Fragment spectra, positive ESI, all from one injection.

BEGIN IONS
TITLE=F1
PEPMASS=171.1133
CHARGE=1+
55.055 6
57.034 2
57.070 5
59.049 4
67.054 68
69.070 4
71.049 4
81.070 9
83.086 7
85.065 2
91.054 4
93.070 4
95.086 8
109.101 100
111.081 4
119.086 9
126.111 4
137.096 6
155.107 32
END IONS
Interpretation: Ion formula C8H15N2O2+; adduct and structure open. It comes off at 19.3 min. CE 40.

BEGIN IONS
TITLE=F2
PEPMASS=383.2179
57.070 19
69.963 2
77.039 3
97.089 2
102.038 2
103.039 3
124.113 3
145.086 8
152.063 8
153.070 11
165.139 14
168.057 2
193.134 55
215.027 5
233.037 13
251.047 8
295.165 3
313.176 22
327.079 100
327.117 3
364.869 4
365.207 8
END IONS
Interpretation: Small ions: 165.139 C10H17N2+, 145.086 C7H13O3+, 57.070 C4H9+. The spectrum may be mixed. It comes off at 19.3 min. CE 40.

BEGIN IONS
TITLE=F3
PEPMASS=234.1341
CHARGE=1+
55.054 5 C4H7+
57.070 19 C4H9+
83.049 9 C5H7O+
89.060 4 C4H9O2+
101.060 6 C5H9O2+
111.044 23 C6H7O2+
112.074 10
122.060 4
127.076 3
144.993 56
155.071 32 C8H11O3+ (C2H9NO2 lost)
162.092 9 C10H12NO+ (H8O4 lost)
173.081 36 C8H13O4+ (C2H7NO lost)
176.108 2
178.123 58
199.097 5 C10H15O4+ (H2O + NH3 lost)
204.138 3
217.107 100 C10H17O5+ (NH3 lost)
218.154 23
END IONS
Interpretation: [M+NH4]+ of C10H16O5; probably Lactone G (AA-DEG), O=C1CCCCC(=O)OCCOCCO1 or a near isomer. It comes off at 19.2 min. CE 40.
Candidates for C10H16O5 [M+NH4]+, with the chance of each: 0.39 Lactone G (AA-DEG), O=C1CCCCC(=O)OCCOCCO1; 0.61 other

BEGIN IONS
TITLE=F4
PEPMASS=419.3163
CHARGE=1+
57.070 38 C4H9+
71.086 84 C5H11+
85.101 51 C6H13+
107.050 2
121.029 5 C7H5O2+
127.148 6 C9H19+
149.024 100 C8H5O3+
202.925 4
220.936 8
END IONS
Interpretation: C26H43O4+; most likely C26H42O4 as [M+H]+. No structure assigned. Likely class: Benzene and substituted derivatives. It comes off at 19.3 min. CE 40.
Candidates for C26H42O4 [M+H]+, with the chance of each: 0.30 Diisononyl phthalate, CC(C)CCCCCCOC(=O)c1ccccc1C(=O)OCCCCCCC(C)C; 0.05 Bis(3,5,5-trimethylhexyl) phthalate, CC(CCOC(=O)c1ccccc1C(=O)OCCC(C)CC(C)(C)C)CC(C)(C)C; 0.03 bis(2,4-dimethylheptyl) benzene-1,2-dicarboxylate, CCCC(C)CC(C)COC(=O)c1ccccc1C(=O)OCC(C)CC(C)CCC; 0.62 other

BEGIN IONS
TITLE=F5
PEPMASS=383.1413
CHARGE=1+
57.070 14 C4H9+
95.085 2
97.089 2
145.086 7
145.940 3
152.062 6
153.070 10 C12H9+
165.139 14
168.057 3
175.017 2
193.134 49
215.026 4
228.094 3
233.037 10 C12H10O3P+
251.047 7 C12H12O4P+
251.306 2
304.239 2
313.176 16
327.043 2
327.078 100 C18H16O4P+ (C4H8 lost)
365.207 8
383.141 53 C22H24O4P+ (precursor)
END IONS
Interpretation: C22H24O4P+; most likely C22H23O4P as [M+H]+. No structure assigned. The spectrum may be mixed. It comes off at 19.2 min. CE 40.
Candidates for C22H23O4P [M+H]+, with the chance of each: 0.30 (2-tert-butylphenyl) diphenyl phosphate, CC(C)(C)c1ccccc1OP(=O)(Oc1ccccc1)Oc1ccccc1; 0.22 (4-tert-butylphenyl) diphenyl phosphate, CC(C)(C)c1ccc(OP(=O)(Oc2ccccc2)Oc2ccccc2)cc1; 0.48 other

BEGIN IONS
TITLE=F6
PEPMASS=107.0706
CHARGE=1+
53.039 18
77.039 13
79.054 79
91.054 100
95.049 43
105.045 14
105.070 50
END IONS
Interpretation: Ion formula C4H11O3+; adduct and structure open. This scan alone may not settle the call. The spectrum may be mixed. It comes off at 19.2 min. CE 40.

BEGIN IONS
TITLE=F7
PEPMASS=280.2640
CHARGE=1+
55.055 24 C4H7+
57.070 20 C4H9+
67.054 27 C5H7+
69.070 40 C5H9+
81.070 52 C6H9+
83.086 36 C6H11+
91.054 10 C7H7+
93.070 16 C7H9+
95.086 57 C7H11+
97.101 23 C7H13+
105.070 10 C8H9+
107.086 13 C8H11+
109.101 33 C8H13+
114.091 10 C6H12NO+
119.086 12 C9H11+
121.101 15 C9H13+
123.117 17 C9H15+
133.101 12 C10H13+
135.117 12 C10H15+
147.117 12 C11H15+
149.024 76
149.133 10 C11H17+
150.027 76
161.133 11
165.164 11 C12H21+
245.227 49 C18H29+ (H2O + NH3 lost)
263.237 71 C18H31O+ (NH3 lost)
280.264 100 C18H34NO+ (precursor)
END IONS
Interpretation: Ion formula C18H34NO+; adduct and structure open. It comes off at 19.3 min. CE 40.

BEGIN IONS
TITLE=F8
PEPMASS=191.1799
57.070 11 C4H9+
59.049 18
67.055 9 C5H7+
69.070 16 C5H9+
73.065 8
81.070 8 C6H9+
83.086 17 C6H11+
91.054 17 C7H7+
93.070 23 C7H9+ (C7H14 lost)
95.086 29 C7H11+ (C7H12 lost)
98.060 9
99.063 14
105.070 14 C8H9+ (C6H14 lost)
107.086 47 C8H11+ (C6H12 lost)
109.101 21 C8H13+ (C6H10 lost)
117.074 19
119.086 15 C9H11+ (C5H12 lost)
121.101 54 C9H13+ (C5H10 lost)
131.086 8
133.101 15 C10H13+ (C4H10 lost)
135.117 99 C10H15+ (C4H8 lost)
145.101 12
149.024 30
149.097 13
149.133 19 C11H17+ (C3H6 lost)
150.027 100
173.097 12
191.180 97 C14H23+ (precursor)
END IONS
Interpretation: Ion formula C14H23+; adduct and structure open. The spectrum may be mixed. It comes off at 19.3 min. CE 40.

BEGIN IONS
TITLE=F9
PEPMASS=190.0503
65.039 3
70.065 3
98.060 19
116.071 35
121.029 11 C7H5O2+ (C3H3NO lost)
121.040 3
149.024 100 C8H5O3+ (C2H3N lost)
END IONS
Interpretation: Ion formula probably C10H8NO3+. The spectrum may be mixed. It comes off at 19.3 min. CE 40.

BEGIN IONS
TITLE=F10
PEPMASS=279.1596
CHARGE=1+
55.055 33 C4H7+
57.070 26 C4H9+
67.055 44 C5H7+
69.070 55 C5H9+
79.054 12 C6H7+
81.070 70 C6H9+
83.086 44 C6H11+
91.054 13 C7H7+
93.070 22 C7H9+
95.086 65 C7H11+
97.101 23 C7H13+
100.076 12
105.070 12 C8H9+
107.086 16 C8H11+
109.101 40 C8H13+
119.086 12 C9H11+
121.101 16 C9H13+
123.117 20 C9H15+
128.107 12
133.101 19 C10H13+
135.117 13 C10H15+
147.117 17 C11H15+
149.024 97 C8H5O3+
150.027 100
161.132 14 C12H17+
179.180 12 C13H23+ (C3O4 lost)
245.227 55
263.238 84
END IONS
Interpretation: C16H23O4+; most likely C16H22O4 as [M+H]+. No structure assigned. It comes off at 19.3 min. CE 40.
Candidates for C16H22O4 [M+H]+, with the chance of each: 0.30 Dibutyl phthalate, CCCCOC(=O)c1ccccc1C(=O)OCCCC; 0.06 Diisobutyl phthalate, CC(C)COC(=O)c1ccccc1C(=O)OCC(C)C; 0.64 other

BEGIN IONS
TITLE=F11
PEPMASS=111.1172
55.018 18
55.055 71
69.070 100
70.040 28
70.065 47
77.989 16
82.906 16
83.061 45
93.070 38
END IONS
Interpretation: Neutral losses: C3H6 to 69.070, C4H8 to 55.055. Small ions: 69.070 C5H9+, 55.055 C4H7+. It comes off at 19.2 min. CE 40.

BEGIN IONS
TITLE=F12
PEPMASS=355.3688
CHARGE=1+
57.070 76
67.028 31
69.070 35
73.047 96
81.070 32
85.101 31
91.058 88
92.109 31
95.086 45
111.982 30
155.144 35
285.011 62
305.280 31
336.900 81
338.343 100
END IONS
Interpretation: Ion formula probably C22H47N2O+. It comes off at 19.2 min. CE 40.

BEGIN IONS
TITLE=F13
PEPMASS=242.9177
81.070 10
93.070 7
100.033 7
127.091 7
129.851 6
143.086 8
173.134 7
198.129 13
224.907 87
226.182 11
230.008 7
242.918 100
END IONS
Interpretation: Neutral losses: H2O to 224.907. It comes off at 19.2 min. CE 40.

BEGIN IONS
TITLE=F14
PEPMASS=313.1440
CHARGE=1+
91.054 100 C7H7+
149.024 38 C8H5O3+
165.139 3
193.134 12
243.150 4
END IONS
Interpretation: [M+H]+ of C19H20O4; probably Benzyl butyl phthalate, CCCCOC(=O)c1ccccc1C(=O)OCc1ccccc1 or a near isomer. Likely class: Benzene and substituted derivatives. It comes off at 19.2 min. CE 40.
Candidates for C19H20O4 [M+H]+, with the chance of each: 0.86 Benzyl butyl phthalate, CCCCOC(=O)c1ccccc1C(=O)OCc1ccccc1; 0.14 other

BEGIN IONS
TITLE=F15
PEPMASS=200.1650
55.055 9 C4H7+
57.070 28 C4H9+
60.044 10
67.054 23 C5H7+
69.070 49 C5H9+
70.073 18
71.049 13 C4H7O+
71.086 16 C5H11+
74.060 16
79.054 12 C6H7+
81.070 62 C6H9+
83.086 11 C6H11+
85.065 27 C5H9O+
88.076 22
91.054 10 C7H7+
95.086 61 C7H11+
102.092 15
106.065 10
107.049 48 C7H7O+ (C4H15NO lost)
112.121 28
114.091 18
116.107 9
123.117 10 C9H15+ (C2H7NO2 lost)
147.117 21 C11H15+ (2 H2O + NH3 lost)
158.961 100
165.128 22 C11H17O+ (H2O + NH3 lost)
176.972 16
183.139 22 C11H19O2+ (NH3 lost)
END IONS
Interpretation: Ion formula C11H22NO2+; adduct and structure open. The spectrum may be mixed. It comes off at 19.2 min. CE 40.

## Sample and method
MS platform: Thermo Q Exactive HF-X Orbitrap
Run type: pooled QC
Method: positive ion data-dependent MS/MS
Run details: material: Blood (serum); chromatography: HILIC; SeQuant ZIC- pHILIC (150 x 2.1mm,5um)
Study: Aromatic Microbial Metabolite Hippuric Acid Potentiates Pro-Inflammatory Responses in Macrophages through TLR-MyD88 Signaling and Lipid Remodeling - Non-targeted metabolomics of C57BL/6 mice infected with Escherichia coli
